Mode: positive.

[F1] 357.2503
357.2502 10 precursor
244.1654 5 C11H22N3O3+
242.1864 13 C12H24N3O2+
229.1550 6 C11H21N2O3+
197.1649 5 C11H21N2O+
183.1491 4 C10H19N2O+
147.1127 4 C6H15N2O2+
129.1023 100 C6H13N2O+
116.0706 15 C5H10NO2+
86.0965 16 C5H12N+
84.0809 26 C5H10N+
70.0655 22 C4H8N+
What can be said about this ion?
Tentatively Lys-Leu-Pro, CC(C)CC(NC(=O)C(N)CCCCN)C(=O)N1CCCC1C(=O)O or a related isomer (C17H32N4O4, [M+H]+). Confidence 0.51. RT = 212 s.
Structure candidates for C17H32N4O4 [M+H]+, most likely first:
  0.11 Lys-Leu-Pro, CC(C)CC(NC(=O)C(N)CCCCN)C(=O)N1CCCC1C(=O)O
  0.11 Lys-Ile-Pro, CCC(C)C(NC(=O)C(N)CCCCN)C(=O)N1CCCC1C(=O)O
  0.78 other

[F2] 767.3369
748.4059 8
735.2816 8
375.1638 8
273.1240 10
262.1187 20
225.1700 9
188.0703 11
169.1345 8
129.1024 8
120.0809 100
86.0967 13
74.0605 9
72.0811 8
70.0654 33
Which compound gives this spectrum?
By mass alone: 129.1024 C6H13N2O+, 120.0809 C8H10N+, 86.0967 C5H12N+, 74.0605 C3H8NO+, 72.0811 C4H10N+, 70.0654 C4H8N+. RT = 212 s

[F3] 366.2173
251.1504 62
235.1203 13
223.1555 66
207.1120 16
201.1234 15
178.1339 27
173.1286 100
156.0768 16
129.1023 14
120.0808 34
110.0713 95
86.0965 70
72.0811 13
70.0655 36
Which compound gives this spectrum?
Ranked ion formulas (unconfirmed): C22H28N3O2+ 0.86. Top candidate: [M+H]+ of C22H27N3O2. Assuming C22H28N3O2+: peaks explained: 207.1120 C11H15N2O2+, 178.1339 C10H16N3+, 173.1286 C8H17N2O2+, 156.0768 C6H10N3O2+, 129.1023 C6H13N2O+, 120.0808 C8H10N+, 110.0713 C5H8N3+, 86.0965 C5H12N+, 72.0811 C4H10N+, 70.0655 C4H8N+. RT = 213 s

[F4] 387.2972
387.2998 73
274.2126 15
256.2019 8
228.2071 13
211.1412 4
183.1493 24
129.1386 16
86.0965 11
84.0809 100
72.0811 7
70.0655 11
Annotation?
Ranked ion formulas (unconfirmed): C19H39N4O4+ 0.17. By mass alone: 129.1386 C7H17N2+, 86.0965 C5H12N+, 84.0809 C5H10N+, 72.0811 C4H10N+, 70.0655 C4H8N+. RT = 214 s

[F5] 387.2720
274.2128 15 C13H28N3O3+
256.2018 7 C13H26N3O2+
228.2072 12 C12H26N3O+
211.1443 4 C11H19N2O2+
183.1493 25 C10H19N2O+
129.1387 16 C7H17N2+
86.0966 12 C5H12N+
84.0810 100 C5H10N+
72.0811 7 C4H10N+
70.0655 11 C4H8N+
Which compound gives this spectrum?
Tentative composition C17H35N6O4+. Confidence 0.59. RT = 215 s

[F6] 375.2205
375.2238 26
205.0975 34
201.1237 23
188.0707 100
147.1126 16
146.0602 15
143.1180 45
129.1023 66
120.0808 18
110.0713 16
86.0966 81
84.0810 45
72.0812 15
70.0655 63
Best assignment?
By mass alone: 147.1126 C6H15N2O2+, 143.1180 C7H15N2O+, 129.1023 C6H13N2O+, 120.0808 C8H10N+, 110.0713 C5H8N3+, 86.0966 C5H12N+, 84.0810 C5H10N+, 72.0812 C4H10N+, 70.0655 C4H8N+. RT = 216 s

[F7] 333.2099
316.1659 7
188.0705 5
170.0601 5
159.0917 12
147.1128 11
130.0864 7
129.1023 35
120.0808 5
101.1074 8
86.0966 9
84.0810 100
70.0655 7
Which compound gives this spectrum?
By mass alone: 159.0917 C10H11N2+, 147.1128 C6H15N2O2+, 130.0864 C6H12NO2+, 129.1023 C6H13N2O+, 101.1074 C5H13N2+, 86.0966 C5H12N+, 84.0810 C5H10N+, 70.0655 C4H8N+. RT = 216 s

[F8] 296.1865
296.1869 68 precursor
278.1758 45 C16H24NO3+ (H2O lost)
264.1597 100 C15H22NO3+ (CH4O lost)
250.1440 91 C14H20NO3+ (C2H6O lost)
236.1649 94 C14H22NO2+ (C2H4O2 lost)
222.1493 41 C13H20NO2+ (C3H6O2 lost)
208.1696 42 C13H22NO+ (C3H4O3 lost)
204.1384 71 C13H18NO+ (C3H8O3 lost)
129.1023 41
120.0809 41 C8H10N+
110.0714 43
86.0966 41 C5H12N+
84.0810 65 C5H10N+
70.0655 54 C4H8N+
Which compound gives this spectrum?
Tentative composition C16H26NO4+. Confidence 0.80. RT = 219 s

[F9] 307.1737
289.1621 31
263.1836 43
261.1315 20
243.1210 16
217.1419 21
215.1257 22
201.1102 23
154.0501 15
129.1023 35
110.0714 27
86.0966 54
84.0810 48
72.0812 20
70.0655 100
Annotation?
Tentative composition C17H24NO4+. What was isolated is the M+1 isotope of that ion. RT = 223 s

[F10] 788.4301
517.2769 13
419.2311 17 C22H27N8O+
276.1351 21 C14H18N3O3+
272.1607 36 C12H22N3O4+
242.1502 41 C11H20N3O3+
231.1132 20 C13H15N2O2+
197.1286 33 C10H17N2O2+
169.1337 48 C9H17N2O+
143.1180 16 C7H15N2O+
120.0804 13 C8H10N+
101.0710 38 C4H9N2O+
86.0966 100 C5H12N+
84.0444 18 C4H6NO+
70.0655 51 C4H8N+
Annotation?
Ion C37H58N9O10+, likely [M+H]+ of C37H57N9O10; structure open. Likely class: Polypeptides. Confidence 0.80. RT = 223 s

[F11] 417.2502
399.2150 10 C22H29N3O4+•
218.1505 8 C9H20N3O3+
213.1599 22 C11H21N2O2+
205.0973 22 C11H13N2O2+
188.0706 45 C11H10NO2+
185.1650 65 C10H21N2O+
159.0920 8 C10H11N2+
129.1023 47 C6H13N2O+
120.0807 8 C8H10N+
110.0713 10 C5H8N3+
86.0966 100 C5H12N+
84.0810 25 C5H10N+
72.0811 43 C4H10N+
70.0655 30 C4H8N+
Annotation?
Tentatively CCC(C)C(N)C(=O)NC(C(=O)NC(Cc1c[nH]c2ccccc12)C(=O)O)C(C)C or a related isomer (C22H32N4O4, [M+H]+). Likely class: Polypeptides. Confidence 0.52. RT = 224 s.
Structure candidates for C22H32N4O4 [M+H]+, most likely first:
  0.07 CCC(C)C(N)C(=O)NC(C(=O)NC(Cc1c[nH]c2ccccc12)C(=O)O)C(C)C
  0.07 CCC(C)C(NC(=O)C(N)C(C)C)C(=O)NC(Cc1c[nH]c2ccccc12)C(=O)O
  0.07 CC(C)CC(N)C(=O)NC(C(=O)NC(Cc1c[nH]c2ccccc12)C(=O)O)C(C)C
  0.79 other

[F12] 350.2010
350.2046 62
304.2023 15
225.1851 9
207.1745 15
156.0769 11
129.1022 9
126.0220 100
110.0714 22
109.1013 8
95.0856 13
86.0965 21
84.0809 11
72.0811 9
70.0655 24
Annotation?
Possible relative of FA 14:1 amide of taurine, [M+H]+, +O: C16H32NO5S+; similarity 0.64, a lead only. By mass alone: 129.1022 C6H13N2O+, 110.0714 C5H8N3+, 109.1013 C8H13+, 95.0856 C7H11+, 86.0965 C5H12N+, 84.0809 C5H10N+, 72.0811 C4H10N+, 70.0655 C4H8N+. RT = 226 s

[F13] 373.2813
373.2809 11 precursor
260.1972 5 C12H26N3O3+
242.1863 7 C12H24N3O2+
197.1650 8 C11H21N2O+
147.1129 10 C6H15N2O2+
130.0863 5 C6H12NO2+
129.1024 100 C6H13N2O+
120.0809 5 C8H10N+
110.0714 6 C5H8N3+
101.1075 6 C5H13N2+
86.0966 48 C5H12N+
84.0810 70 C5H10N+
72.0811 11 C4H10N+
70.0655 22 C4H8N+
What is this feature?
Tentatively Lys-Ile-Leu, CCC(C)C(NC(=O)C(N)CCCCN)C(=O)NC(CC(C)C)C(=O)O or a related isomer (C18H36N4O4, [M+H]+). Likely class: Polypeptides. Confidence 0.52. RT = 227 s

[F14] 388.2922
388.2938 24 precursor
260.1972 9 C12H26N3O3+
242.1865 9 C12H24N3O2+
197.1648 6 C11H21N2O+
147.1128 21 C6H15N2O2+
130.0864 12 C6H12NO2+
129.1023 100 C6H13N2O+
120.0809 5 C8H10N+
101.1075 5 C5H13N2+
86.0966 24 C5H12N+
84.0810 52 C5H10N+
72.0811 7 C4H10N+
70.0655 11 C4H8N+
Identity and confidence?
Ion C18H38N5O4+, likely [M+H]+ of C18H37N5O4; structure open. Confidence 0.95. RT = 228 s.
Structure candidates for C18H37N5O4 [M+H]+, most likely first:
  0.13 lysylleucyllysine, CC(C)CC(NC(=O)C(N)CCCCN)C(=O)NC(CCCCN)C(=O)O
  0.04 leucyllysyllysine, CC(C)CC(N)C(=O)NC(CCCCN)C(=O)NC(CCCCN)C(=O)O
  0.04 lysylisoleucyllysine, CCC(C)C(NC(=O)C(N)CCCCN)C(=O)NC(CCCCN)C(=O)O
  0.79 other

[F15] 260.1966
260.1962 26 precursor
243.1700 8 C12H23N2O3+ (NH3 lost)
147.1126 46 C6H15N2O2+
146.1175 4 C7H16NO2+
130.0863 30 C6H12NO2+
129.1023 48 C6H13N2O+
120.0808 4 C8H10N+
110.0714 4 C5H8N3+
101.1075 5 C5H13N2+
87.0998 11
86.0965 64 C5H12N+
84.0809 100 C5H10N+
70.0655 8 C4H8N+
Which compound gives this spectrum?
Tentatively H-Lys-Leu-OH, CC(C)CC(NC(=O)C(N)CCCCN)C(=O)O or a related isomer (C12H25N3O3, [M+H]+). Likely class: Carboxylic acids and derivatives. Confidence 0.56. RT = 229 s.
Structure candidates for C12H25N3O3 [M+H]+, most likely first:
  0.56 H-Lys-Leu-OH, CC(C)CC(NC(=O)C(N)CCCCN)C(=O)O
  0.04 Lysyl-Isoleucine, CCC(C)C(NC(=O)C(N)CCCCN)C(=O)O
  0.40 other

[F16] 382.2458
382.2473 12 precursor
269.1611 9 C12H21N4O3+
251.1504 38 C12H19N4O2+
223.1555 48 C11H19N4O+
178.1340 19 C10H16N3+
156.0768 8 C6H10N3O2+
138.0665 8 C6H8N3O+
129.1023 18 C6H13N2O+
120.0808 13 C8H10N+
110.0714 100 C5H8N3+
86.0966 40 C5H12N+
84.0810 20 C5H10N+
72.0811 17 C4H10N+
70.0655 28 C4H8N+
Best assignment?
Tentatively CCC(C)C(NC(=O)C(Cc1cnc[nH]1)NC(=O)C(N)CC(C)C)C(=O)O or a related isomer (C18H31N5O4, [M+H]+). Likely class: Polypeptides. Confidence 0.52. RT = 231 s

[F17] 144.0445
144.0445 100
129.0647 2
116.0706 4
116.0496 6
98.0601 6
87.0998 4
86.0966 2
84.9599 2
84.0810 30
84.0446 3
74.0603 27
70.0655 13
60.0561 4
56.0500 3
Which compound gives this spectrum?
Tentative composition C9H6NO+. Another ion of the same compound would help confirm this. RT = 232 s

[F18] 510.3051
510.3029 14 precursor
361.1986 16 C17H25N6O3+
251.1505 56 C12H19N4O2+
242.1505 15 C11H20N3O3+
223.1556 53 C11H19N4O+
178.1340 22 C10H16N3+
138.0663 8 C6H8N3O+
129.1023 8 C6H13N2O+
118.0865 14 C5H12NO2+
110.0714 100 C5H8N3+
86.0966 34 C5H12N+
84.0809 7 C5H10N+
72.0811 8 C4H10N+
70.0655 19 C4H8N+
Which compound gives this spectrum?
Ion C23H40N7O6+, likely [M+H]+ of C23H39N7O6; structure open. Confidence 0.75. RT = 234 s

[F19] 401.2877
401.2874 100 precursor
288.2031 31 C12H26N5O3+
271.1765 13 C12H23N4O3+
225.1712 29 C11H21N4O+
183.1494 14 C10H19N2O+
175.1192 18 C6H15N4O2+
157.1088 11 C6H13N4O+
129.1023 16 C6H13N2O+
112.0870 20 C5H10N3+
86.0965 44 C5H12N+
84.0810 19 C5H10N+
72.0811 10 C4H10N+
70.0655 67 C4H8N+
60.0561 13
Best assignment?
Tentatively Arg-Ile-Ile, CCC(C)C(NC(=O)C(NC(=O)C(N)CCCN=C(N)N)C(C)CC)C(=O)O or a related isomer (C18H36N6O4, [M+H]+). Likely class: Polypeptides. Confidence 0.52. RT = 235 s.
Structure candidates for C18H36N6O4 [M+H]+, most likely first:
  0.05 Arg-Ile-Ile, CCC(C)C(NC(=O)C(NC(=O)C(N)CCCN=C(N)N)C(C)CC)C(=O)O
  0.05 Arg-Leu-Leu, CC(C)CC(NC(=O)C(CC(C)C)NC(=O)C(N)CCCN=C(N)N)C(=O)O
  0.04 Arg-Leu-Ile, CCC(C)C(NC(=O)C(CC(C)C)NC(=O)C(N)CCCN=C(N)N)C(=O)O
  0.86 other

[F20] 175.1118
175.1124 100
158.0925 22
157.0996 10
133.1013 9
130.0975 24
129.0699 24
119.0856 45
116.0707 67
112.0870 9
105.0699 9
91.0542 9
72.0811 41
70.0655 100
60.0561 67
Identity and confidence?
Neutral losses: C2H6O to 129.0699. By mass alone: 133.1013 C10H13+, 129.0699 C10H9+, 119.0856 C9H11+, 105.0699 C8H9+, 91.0542 C7H7+. RT = 235 s

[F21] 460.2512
460.2513 43 precursor
335.2371 82 C24H31O+
317.2267 42 C24H29+
253.1953 39 C19H25+
253.1589 17 C18H21O+
235.1485 18 C18H19+
227.1433 22 C16H19O+
209.1326 23 C16H17+
208.0639 27 C7H14NO4S+
157.1013 50 C12H13+
131.0856 21 C10H11+
126.0220 100 C2H8NO3S+
105.0700 19 C8H9+
86.0966 19 C5H12N+
Annotation?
Tentative composition C26H38NO4S+. Confidence 0.53. RT = 237 s

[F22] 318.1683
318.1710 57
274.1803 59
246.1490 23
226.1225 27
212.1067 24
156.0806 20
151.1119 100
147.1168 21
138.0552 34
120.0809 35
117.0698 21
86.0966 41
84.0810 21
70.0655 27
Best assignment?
By mass alone: 156.0806 C11H10N+, 151.1119 C10H15O+, 147.1168 C11H15+, 138.0552 C7H8NO2+, 120.0809 C8H10N+, 117.0698 C9H9+, 86.0966 C5H12N+, 84.0810 C5H10N+, 70.0655 C4H8N+. RT = 237 s

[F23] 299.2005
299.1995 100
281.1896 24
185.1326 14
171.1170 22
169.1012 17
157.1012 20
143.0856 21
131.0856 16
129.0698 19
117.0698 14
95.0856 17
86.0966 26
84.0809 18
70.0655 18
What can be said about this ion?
Neutral losses: H2O to 281.1896. By mass alone: 171.1170 C13H15+, 169.1012 C13H13+, 157.1012 C12H13+, 143.0856 C11H11+, 131.0856 C10H11+, 129.0698 C10H9+, 117.0698 C9H9+, 95.0856 C7H11+, 86.0966 C5H12N+, 84.0809 C5H10N+, 70.0655 C4H8N+. RT = 238 s

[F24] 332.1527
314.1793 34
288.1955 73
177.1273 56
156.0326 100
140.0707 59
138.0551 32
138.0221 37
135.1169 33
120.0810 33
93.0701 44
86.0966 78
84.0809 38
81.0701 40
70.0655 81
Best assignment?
Ranked ion formulas (unconfirmed): C15H26NO5S+ 0.86. Top candidate: [M+H]+ of C15H25NO5S. Assuming C15H26NO5S+: peaks explained: 177.1273 C12H17O+, 156.0326 C3H10NO4S+, 140.0707 C7H10NO2+, 138.0551 C7H8NO2+, 138.0221 C3H8NO3S+, 135.1169 C10H15+, 120.0810 C8H10N+, 93.0701 C7H9+, 86.0966 C5H12N+, 84.0809 C5H10N+, 81.0701 C6H9+, 70.0655 C4H8N+. RT = 238 s

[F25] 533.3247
480.2779 20 C26H42NO5S+ (2 H2O + NH3 lost)
462.2673 100 C26H40NO4S+ (H9NO3 lost)
337.2527 47
319.2426 26
264.1435 16 C11H22NO6+
263.1394 18 C14H19N2O3+
227.1433 21 C16H19O+
209.1329 19 C16H17+
208.0638 17 C7H14NO4S+
199.1483 15 C15H19+
126.0220 48 C2H8NO3S+
86.0965 21 C5H12N+
72.0811 20 C4H10N+
70.0654 57 C4H8N+
Which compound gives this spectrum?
Tentatively taurohyocholic acid, CC(CCC(=O)NCCS(=O)(=O)O)C1CCC2C3C(O)C(O)C4CC(O)CCC4(C)C3CCC12C or a related isomer (C26H45NO7S, [M+NH4]+). Likely class: Steroids and steroid derivatives. Confidence 0.56. RT = 239 s.
Structure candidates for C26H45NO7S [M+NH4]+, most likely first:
  0.13 CC(CCC(=O)NCCS(=O)(=O)O)C1CCC2C3(O)CCC4CC(O)CCC4(C)C3CC(O)C12C
  0.05 CC1CC(O)CC2CC(O)C3C(CC(O)C4(C)C(C(C)CCC(=O)NCCS(=O)(=O)O)CCC34)C12
  0.04 taurohyocholic acid, CC(CCC(=O)NCCS(=O)(=O)O)C1CCC2C3C(O)C(O)C4CC(O)CCC4(C)C3CCC12C
  0.03 CC(CCC(=O)NCCS(=O)(=O)O)C1CCC2(O)C3C(O)CC4CC(O)CCC4(C)C3CCC12C
  0.75 other

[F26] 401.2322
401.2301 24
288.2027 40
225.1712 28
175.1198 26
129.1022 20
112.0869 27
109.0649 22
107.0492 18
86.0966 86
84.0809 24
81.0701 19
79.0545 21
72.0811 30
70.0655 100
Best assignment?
Ranked ion formulas (unconfirmed): C17H33N6O3S+ 0.28. By mass alone: 129.1022 C6H13N2O+, 112.0869 C5H10N3+, 109.0649 C7H9O+, 107.0492 C7H7O+, 86.0966 C5H12N+, 84.0809 C5H10N+, 81.0701 C6H9+, 79.0545 C6H7+, 72.0811 C4H10N+, 70.0655 C4H8N+. RT = 240 s

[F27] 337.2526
337.2526 68 precursor
319.2421 46 C24H31+ (H2O lost)
293.2263 7 C22H29+ (C2H4O lost)
227.1431 45 C16H19O+
223.1478 6 C17H19+
211.1478 5 C16H19+
209.1325 100 C16H17+
183.1167 7 C14H15+
171.1167 6 C13H15+
129.1023 6
86.0966 9
85.0649 5 C5H9O+
84.0809 7
70.0655 8
Which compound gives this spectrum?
Tentative composition C24H33O+. Confidence 0.84. RT = 241 s

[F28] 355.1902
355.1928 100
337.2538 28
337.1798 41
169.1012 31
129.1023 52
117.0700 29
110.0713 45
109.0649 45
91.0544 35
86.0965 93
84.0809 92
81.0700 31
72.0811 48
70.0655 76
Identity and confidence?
Neutral losses: H2O to 337.1798. By mass alone: 169.1012 C13H13+, 129.1023 C6H13N2O+, 117.0700 C9H9+, 110.0713 C5H8N3+, 109.0649 C7H9O+, 91.0544 C7H7+, 86.0965 C5H12N+, 84.0809 C5H10N+, 81.0700 C6H9+, 72.0811 C4H10N+, 70.0655 C4H8N+. RT = 242 s

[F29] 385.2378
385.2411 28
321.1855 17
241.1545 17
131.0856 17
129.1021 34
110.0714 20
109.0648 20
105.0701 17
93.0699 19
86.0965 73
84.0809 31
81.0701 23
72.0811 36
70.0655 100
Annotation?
Ranked ion formulas (unconfirmed): C17H33N6O2S+ 0.77. Top candidate: [M+H]+ of C17H32N6O2S. Assuming C17H33N6O2S+: peaks explained: 321.1855 C15H25N6S+, 131.0856 C10H11+, 129.1021 C6H13N2O+, 110.0714 C5H8N3+, 109.0648 C7H9O+, 105.0701 C8H9+, 93.0699 C7H9+, 86.0965 C5H12N+, 84.0809 C5H10N+, 81.0701 C6H9+, 72.0811 C4H10N+, 70.0655 C4H8N+. RT = 242 s

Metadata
Source given for the study: environmental samples
Acquired on: Q Exactive
Study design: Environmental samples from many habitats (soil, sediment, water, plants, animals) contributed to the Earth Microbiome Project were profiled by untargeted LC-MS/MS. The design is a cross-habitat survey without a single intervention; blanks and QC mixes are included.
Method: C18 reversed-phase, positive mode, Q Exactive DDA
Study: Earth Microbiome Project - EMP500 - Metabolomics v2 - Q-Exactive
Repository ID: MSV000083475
